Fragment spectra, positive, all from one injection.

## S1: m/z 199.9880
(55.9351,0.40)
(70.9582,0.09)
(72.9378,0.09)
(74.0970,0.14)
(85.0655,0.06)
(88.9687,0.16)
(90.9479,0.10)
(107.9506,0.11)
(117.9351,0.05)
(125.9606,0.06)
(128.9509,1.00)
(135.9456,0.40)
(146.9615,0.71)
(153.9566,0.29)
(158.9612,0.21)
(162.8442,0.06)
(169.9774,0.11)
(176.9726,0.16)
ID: Likely inorganic or metal-containing ion. Retention 578 s.

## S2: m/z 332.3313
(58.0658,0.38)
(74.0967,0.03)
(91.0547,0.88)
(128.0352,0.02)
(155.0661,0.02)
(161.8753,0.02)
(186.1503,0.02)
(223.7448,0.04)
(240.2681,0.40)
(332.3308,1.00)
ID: [M]+ of C23H42N; probably Benzyl-dimethyl-tetradecylammonium, CCCCCCCCCCCCCC[N+](C)(C)Cc1ccccc1 or a near isomer. Class: Benzene and substituted derivatives. Retention 579 s.
Fragment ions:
58.0658 C3H8N+
91.0547 C7H7+
332.3308 C23H42N+ (precursor)
Chance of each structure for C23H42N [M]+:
Benzyl-dimethyl-tetradecylammonium, CCCCCCCCCCCCCC[N+](C)(C)Cc1ccccc1 (80%)
something else (20%)

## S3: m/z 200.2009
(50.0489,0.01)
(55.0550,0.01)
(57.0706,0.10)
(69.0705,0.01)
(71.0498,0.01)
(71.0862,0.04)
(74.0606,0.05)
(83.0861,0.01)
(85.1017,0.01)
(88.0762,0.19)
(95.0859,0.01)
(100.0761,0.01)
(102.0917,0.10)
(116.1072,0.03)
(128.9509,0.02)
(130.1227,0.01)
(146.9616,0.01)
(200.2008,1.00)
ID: [M+H]+ of C12H25NO; probably Dodecanamide, CCCCCCCCCCCC(N)=O or a near isomer. Class: Fatty Acyls. Retention 579 s.
Fragment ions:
55.0550 C4H7+
57.0706 C4H9+
69.0705 C5H9+
71.0862 C5H11+
74.0606 C3H8NO+
83.0861 C6H11+
85.1017 C6H13+
88.0762 C4H10NO+
95.0859 C7H11+
100.0761 C5H10NO+
102.0917 C5H12NO+ loss of C7H14
116.1072 C6H14NO+ loss of C6H12
130.1227 C7H16NO+ loss of C5H10
200.2008 C12H26NO+ (precursor)
Chance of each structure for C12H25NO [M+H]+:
Dodecanamide, CCCCCCCCCCCC(N)=O (76%)
something else (24%)

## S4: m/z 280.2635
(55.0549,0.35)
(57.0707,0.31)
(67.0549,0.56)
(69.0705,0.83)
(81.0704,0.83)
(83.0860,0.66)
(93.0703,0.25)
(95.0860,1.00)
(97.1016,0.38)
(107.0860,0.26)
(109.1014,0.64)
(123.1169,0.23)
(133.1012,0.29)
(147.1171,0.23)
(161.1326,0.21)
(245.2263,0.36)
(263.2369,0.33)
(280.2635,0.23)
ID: A weak lead: FA 18:2 amide, C18H33NO, [M+H]+. Retention 583 s.
Fragment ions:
55.0549 C4H7+
57.0707 C4H9+
67.0549 C5H7+
69.0705 C5H9+
81.0704 C6H9+
83.0860 C6H11+
93.0703 C7H9+
95.0860 C7H11+
97.1016 C7H13+
107.0860 C8H11+
109.1014 C8H13+
123.1169 C9H15+
133.1012 C10H13+
147.1171 C11H15+
245.2263 C18H29+ loss of H2O + NH3
263.2369 C18H31O+ loss of NH3
280.2635 C18H34NO+ (precursor)

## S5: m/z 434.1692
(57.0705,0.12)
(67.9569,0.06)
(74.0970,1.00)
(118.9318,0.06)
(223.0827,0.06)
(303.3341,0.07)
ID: By mass alone: 74.0970 C4H12N+, 57.0705 C4H9+. Formula: undetermined. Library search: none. Retention 585 s.

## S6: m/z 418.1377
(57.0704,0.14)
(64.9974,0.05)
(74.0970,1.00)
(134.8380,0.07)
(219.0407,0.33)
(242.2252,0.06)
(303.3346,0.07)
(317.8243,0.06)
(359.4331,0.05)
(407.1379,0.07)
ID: By mass alone: 74.0970 C4H12N+, 57.0704 C4H9+. Formula candidates: C17H25ClN3O7+ (score 0.11, explains 53%). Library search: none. Retention 587 s.

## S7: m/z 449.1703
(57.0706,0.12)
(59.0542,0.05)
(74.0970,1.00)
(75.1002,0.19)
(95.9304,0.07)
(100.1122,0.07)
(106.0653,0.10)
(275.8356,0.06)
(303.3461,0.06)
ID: By mass alone: 106.0653 C7H8N+, 100.1122 C6H14N+, 74.0970 C4H12N+. Formula candidates: C25H25N2O6+ (score 0.13, explains 47%). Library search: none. Retention 588 s.

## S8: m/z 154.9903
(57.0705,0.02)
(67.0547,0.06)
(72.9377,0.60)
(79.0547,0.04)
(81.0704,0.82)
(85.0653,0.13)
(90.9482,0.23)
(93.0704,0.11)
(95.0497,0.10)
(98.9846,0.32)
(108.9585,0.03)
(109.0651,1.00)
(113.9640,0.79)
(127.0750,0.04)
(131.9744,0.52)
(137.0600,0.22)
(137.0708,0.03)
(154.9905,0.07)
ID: Reads as iron adduct ion (FeC4H7N2O+). Retention 588 s.

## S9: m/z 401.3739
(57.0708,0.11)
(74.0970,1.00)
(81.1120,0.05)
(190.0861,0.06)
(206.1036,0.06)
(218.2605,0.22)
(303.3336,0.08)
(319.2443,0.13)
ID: Tentative composition C23H49N2O3+. A better scan would help confirm this. Retention 589 s.
Fragment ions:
57.0708 C4H9+
74.0970 C4H12N+

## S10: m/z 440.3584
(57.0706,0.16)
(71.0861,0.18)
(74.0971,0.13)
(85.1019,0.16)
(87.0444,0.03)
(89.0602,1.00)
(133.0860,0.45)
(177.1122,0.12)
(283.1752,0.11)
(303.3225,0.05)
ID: Tentatively CCCCCCCCCCOCCOCCOCCOCCOCCOCCO or a related isomer (C22H46O7, [M+NH4]+). Class: Organooxygen compounds. Retention 593 s.
Fragment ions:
57.0706 C4H9+
71.0861 C5H11+
85.1019 C6H13+
89.0602 C4H9O2+
133.0860 C6H13O3+
177.1122 C8H17O4+
283.1752 C12H27O7+
Chance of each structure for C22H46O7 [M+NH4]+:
CCCCCCCCCCOCCOCCOCCOCCOCCOCCO (62%)
CC(C)CCCCCCCOCCOCCOCCOCCOCCOCCO (6%)
something else (32%)

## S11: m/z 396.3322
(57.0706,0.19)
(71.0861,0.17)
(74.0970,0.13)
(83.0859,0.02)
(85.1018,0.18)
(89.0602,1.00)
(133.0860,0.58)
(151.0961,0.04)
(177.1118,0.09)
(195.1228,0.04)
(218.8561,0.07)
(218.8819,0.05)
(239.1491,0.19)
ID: Tentatively 2-[2-[2-[2-(2-decoxyethoxy)ethoxy]ethoxy]ethoxy]ethanol, CCCCCCCCCCOCCOCCOCCOCCOCCO or a related isomer (C20H42O6, [M+NH4]+). Class: Organooxygen compounds. Retention 594 s.
Fragment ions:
57.0706 C4H9+
71.0861 C5H11+
85.1018 C6H13+
89.0602 C4H9O2+
133.0860 C6H13O3+
151.0961 C6H15O4+
177.1118 C8H17O4+
195.1228 C8H19O5+
239.1491 C10H23O6+
Chance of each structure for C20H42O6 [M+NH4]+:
2-[2-[2-[2-(2-decoxyethoxy)ethoxy]ethoxy]ethoxy]ethanol, CCCCCCCCCCOCCOCCOCCOCCOCCO (51%)
CCCCC(C)CCCCOCCOCCOCCOCCOCCO (6%)
CCCCCCC(C)CCOCCOCCOCCOCCOCCO (5%)
CC(C)CCCCCCCOCCOCCOCCOCCOCCO (4%)
CCCCCC(C)CCCOCCOCCOCCOCCOCCO (4%)
something else (30%)

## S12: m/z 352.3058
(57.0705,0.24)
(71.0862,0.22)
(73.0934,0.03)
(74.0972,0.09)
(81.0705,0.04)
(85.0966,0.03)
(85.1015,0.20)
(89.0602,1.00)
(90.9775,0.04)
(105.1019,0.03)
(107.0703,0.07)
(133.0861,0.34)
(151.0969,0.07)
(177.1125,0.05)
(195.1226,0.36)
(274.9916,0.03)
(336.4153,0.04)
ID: Tentatively 2-[2-[2-(2-decoxyethoxy)ethoxy]ethoxy]ethanol, CCCCCCCCCCOCCOCCOCCOCCO or a related isomer (C18H38O5, [M+NH4]+). Class: Organooxygen compounds. Retention 594 s.
Fragment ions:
57.0705 C4H9+
71.0862 C5H11+
85.1015 C6H13+
107.0703 C4H11O3+
151.0969 C6H15O4+
195.1226 C8H19O5+
Chance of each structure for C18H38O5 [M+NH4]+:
2-[2-[2-(2-decoxyethoxy)ethoxy]ethoxy]ethanol, CCCCCCCCCCOCCOCCOCCOCCO (58%)
2-[2-[2-[2-(8-methylnonoxy)ethoxy]ethoxy]ethoxy]ethanol, CC(C)CCCCCCCOCCOCCOCCOCCO (8%)
something else (34%)

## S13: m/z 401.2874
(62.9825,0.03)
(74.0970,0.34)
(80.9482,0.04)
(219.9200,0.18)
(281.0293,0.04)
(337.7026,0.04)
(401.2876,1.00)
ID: Tentative composition C20H42NaO6+. Another ion of the same compound would help confirm this. Retention 594 s.

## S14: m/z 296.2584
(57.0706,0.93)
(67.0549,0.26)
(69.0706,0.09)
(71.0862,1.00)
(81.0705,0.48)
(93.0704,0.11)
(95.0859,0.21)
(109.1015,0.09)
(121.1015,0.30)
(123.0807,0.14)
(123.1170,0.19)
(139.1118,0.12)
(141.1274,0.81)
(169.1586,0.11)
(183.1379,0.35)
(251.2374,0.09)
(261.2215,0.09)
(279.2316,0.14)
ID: C18H34NO2+; most likely C18H30O2 as [M+NH4]+. No structure assigned. Retention 595 s.
Fragment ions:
57.0706 C4H9+
67.0549 C5H7+
69.0706 C5H9+
71.0862 C5H11+
81.0705 C6H9+
93.0704 C7H9+
95.0859 C7H11+
109.1015 C8H13+
121.1015 C9H13+
123.0807 C8H11O+
123.1170 C9H15+
139.1118 C9H15O+
141.1274 C9H17O+
169.1586 C11H21O+
183.1379 C11H19O2+
251.2374 C17H31O+ loss of CH3NO
261.2215 C18H29O+ loss of H2O + NH3

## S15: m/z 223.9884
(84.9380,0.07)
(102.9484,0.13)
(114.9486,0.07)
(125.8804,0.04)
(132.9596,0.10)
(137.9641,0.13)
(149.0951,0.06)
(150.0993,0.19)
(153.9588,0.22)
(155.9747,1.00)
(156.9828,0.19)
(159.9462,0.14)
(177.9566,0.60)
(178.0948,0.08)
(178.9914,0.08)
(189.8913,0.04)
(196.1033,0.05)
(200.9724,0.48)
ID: Likely inorganic or metal-containing ion. Retention 597 s.

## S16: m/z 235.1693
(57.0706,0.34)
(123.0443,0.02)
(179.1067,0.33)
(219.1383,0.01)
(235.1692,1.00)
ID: Likely 3,5-Ditert-butyl-4-hydroxybenzaldehyde, CC(C)(C)c1cc(C=O)cc(C(C)(C)C)c1O (C15H22O2, [M+H]+). Retention 598 s.
Fragment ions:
57.0706 C4H9+
123.0443 C7H7O2+
179.1067 C11H15O2+ loss of C4H8
235.1692 C15H23O2+ (precursor)
Chance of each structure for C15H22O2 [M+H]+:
3,5-Ditert-butyl-4-hydroxybenzaldehyde, CC(C)(C)c1cc(C=O)cc(C(C)(C)C)c1O (88%)
3,5-Di-tert-butylsalicylaldehyde, CC(C)(C)c1cc(C=O)c(O)c(C(C)(C)C)c1 (6%)
something else (6%)

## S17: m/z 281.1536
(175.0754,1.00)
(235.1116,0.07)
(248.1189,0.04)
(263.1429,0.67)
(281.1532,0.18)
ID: C19H21O2+; most likely C19H20O2 as [M+H]+. No structure assigned. Retention 599 s.
Fragment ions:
175.0754 C11H11O2+
235.1116 C17H15O+ loss of C2H6O
263.1429 C19H19O+ loss of H2O
281.1532 C19H21O2+ (precursor)

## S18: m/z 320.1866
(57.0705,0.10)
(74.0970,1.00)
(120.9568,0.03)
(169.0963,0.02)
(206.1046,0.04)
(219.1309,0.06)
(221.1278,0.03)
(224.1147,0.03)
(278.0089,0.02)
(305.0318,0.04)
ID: By mass alone: 74.0970 C4H12N+, 57.0705 C4H9+. Formula candidates: C18H26NO4+ (score 0.27, explains 45%). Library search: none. Retention 599 s.

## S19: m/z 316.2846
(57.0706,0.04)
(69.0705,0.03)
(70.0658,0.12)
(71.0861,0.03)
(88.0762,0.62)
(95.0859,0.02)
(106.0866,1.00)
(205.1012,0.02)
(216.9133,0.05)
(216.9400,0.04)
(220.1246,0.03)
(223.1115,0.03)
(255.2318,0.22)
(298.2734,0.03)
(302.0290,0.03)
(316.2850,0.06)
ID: C18H38NO3+; most likely C18H37NO3 as [M+H]+. No structure assigned. Class: Fatty Acyls. Retention 599 s.
Fragment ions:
57.0706 C4H9+
70.0658 C4H8N+
88.0762 C4H10NO+
106.0866 C4H12NO2+
255.2318 C16H31O2+ loss of C2H7NO
316.2850 C18H38NO3+ (precursor)
Chance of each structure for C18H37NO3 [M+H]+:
N,N-bis(2-hydroxyethyl)tetradecanamide, CCCCCCCCCCCCCC(=O)N(CCO)CCO (30%)
something else (70%)

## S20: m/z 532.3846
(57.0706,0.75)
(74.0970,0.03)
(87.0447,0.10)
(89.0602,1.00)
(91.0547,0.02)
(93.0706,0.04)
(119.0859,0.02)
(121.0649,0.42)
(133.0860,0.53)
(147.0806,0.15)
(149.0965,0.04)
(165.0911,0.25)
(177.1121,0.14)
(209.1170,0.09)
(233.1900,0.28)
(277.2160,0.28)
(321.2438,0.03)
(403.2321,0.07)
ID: Likely CC(C)(C)CC(C)(C)c1ccc(OCCOCCOCCOCCOCCOCCOCCO)cc1 (C28H50O8, [M+NH4]+). Class: Benzene and substituted derivatives. Retention 600 s.
Fragment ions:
57.0706 C4H9+
87.0447 C4H7O2+
93.0706 C7H9+
121.0649 C8H9O+
147.0806 C10H11O+
149.0965 C10H13O+
165.0911 C10H13O2+
209.1170 C12H17O3+
233.1900 C16H25O+
277.2160 C18H29O2+
Chance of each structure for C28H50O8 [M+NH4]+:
CC(C)(C)CC(C)(C)c1ccc(OCCOCCOCCOCCOCCOCCOCCO)cc1 (78%)
something else (22%)

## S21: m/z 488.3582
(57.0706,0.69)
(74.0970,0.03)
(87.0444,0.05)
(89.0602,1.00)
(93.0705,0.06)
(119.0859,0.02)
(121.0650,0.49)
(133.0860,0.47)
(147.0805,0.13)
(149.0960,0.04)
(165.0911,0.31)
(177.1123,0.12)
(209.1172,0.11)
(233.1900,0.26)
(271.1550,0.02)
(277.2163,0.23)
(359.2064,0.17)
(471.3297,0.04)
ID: Likely CC(C)(C)CC(C)(C)c1ccc(OCCOCCOCCOCCOCCOCCO)cc1 (C26H46O7, [M+NH4]+). Class: Benzene and substituted derivatives. Retention 601 s.
Fragment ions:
57.0706 C4H9+
87.0444 C4H7O2+
93.0705 C7H9+
121.0650 C8H9O+
147.0805 C10H11O+
165.0911 C10H13O2+
209.1172 C12H17O3+
233.1900 C16H25O+
359.2064 C18H31O7+
Chance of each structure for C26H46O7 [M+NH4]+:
CC(C)(C)CC(C)(C)c1ccc(OCCOCCOCCOCCOCCOCCO)cc1 (78%)
something else (22%)

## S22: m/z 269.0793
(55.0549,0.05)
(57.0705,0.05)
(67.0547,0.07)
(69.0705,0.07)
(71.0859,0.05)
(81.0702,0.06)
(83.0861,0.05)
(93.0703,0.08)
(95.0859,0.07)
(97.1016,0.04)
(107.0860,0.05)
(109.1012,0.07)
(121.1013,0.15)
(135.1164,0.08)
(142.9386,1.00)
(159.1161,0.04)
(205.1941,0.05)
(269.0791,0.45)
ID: By mass alone: 109.1012 C8H13+, 107.0860 C8H11+, 95.0859 C7H11+, 93.0703 C7H9+, 81.0702 C6H9+, 69.0705 C5H9+, 67.0547 C5H7+. Formula: undetermined. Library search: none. Retention 602 s.

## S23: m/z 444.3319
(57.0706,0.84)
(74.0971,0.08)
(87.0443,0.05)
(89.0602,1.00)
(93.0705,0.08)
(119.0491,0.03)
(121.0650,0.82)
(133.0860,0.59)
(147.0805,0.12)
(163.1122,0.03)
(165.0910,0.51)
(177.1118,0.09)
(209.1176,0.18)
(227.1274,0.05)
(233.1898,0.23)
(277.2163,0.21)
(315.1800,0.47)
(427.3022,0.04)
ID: Likely CC(C)(C)CC(C)(C)c1ccc(OCCOCCOCCOCCOCCO)cc1 (C24H42O6, [M+NH4]+). Class: Benzene and substituted derivatives. Retention 602 s.
Fragment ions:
57.0706 C4H9+
87.0443 C4H7O2+
93.0705 C7H9+
121.0650 C8H9O+
147.0805 C10H11O+
165.0910 C10H13O2+
209.1176 C12H17O3+
233.1898 C16H25O+
Chance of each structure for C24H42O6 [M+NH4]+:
CC(C)(C)CC(C)(C)c1ccc(OCCOCCOCCOCCOCCO)cc1 (77%)
something else (23%)

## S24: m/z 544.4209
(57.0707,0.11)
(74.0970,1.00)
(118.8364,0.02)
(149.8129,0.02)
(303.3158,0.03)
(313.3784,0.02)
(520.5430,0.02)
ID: By mass alone: 74.0970 C4H12N+. Formula candidates: C30H58NO7+ (score 0.46, explains 48%). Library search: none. Retention 603 s.

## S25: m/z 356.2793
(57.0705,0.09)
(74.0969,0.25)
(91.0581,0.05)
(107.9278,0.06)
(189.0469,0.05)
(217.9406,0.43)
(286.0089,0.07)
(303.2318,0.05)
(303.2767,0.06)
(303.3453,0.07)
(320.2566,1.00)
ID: Ion formula C20H38NO4+; adduct and structure open. A better scan would help confirm this. Retention 604 s.

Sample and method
Instrument: Q Exactive
Method: LC-MS/MS positive mode, Q Exactive
Run type: blank
Title: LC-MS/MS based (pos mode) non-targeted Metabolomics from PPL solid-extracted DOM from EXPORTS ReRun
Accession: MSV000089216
